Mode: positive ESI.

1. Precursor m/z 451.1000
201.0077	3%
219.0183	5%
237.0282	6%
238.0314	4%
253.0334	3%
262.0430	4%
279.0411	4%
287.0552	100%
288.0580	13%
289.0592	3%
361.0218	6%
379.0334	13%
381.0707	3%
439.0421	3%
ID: Ion formula probably C24H19O9+. May be an in-source fragment. Confidence 0.67. Elutes at 174 s.
Fragment ions: 287.0552 C15H11O6+

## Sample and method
Source given for the study: food metagenome
Acquired on: maXis
Food category: food_source_plant
Method: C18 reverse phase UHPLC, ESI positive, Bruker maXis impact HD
Setting: solid material, frozen
Extract: ethanol-water (19:1)
Material: Raw_vegetable_NFS
Study: GFOP - Food - Beverage - Data set 1
Tags: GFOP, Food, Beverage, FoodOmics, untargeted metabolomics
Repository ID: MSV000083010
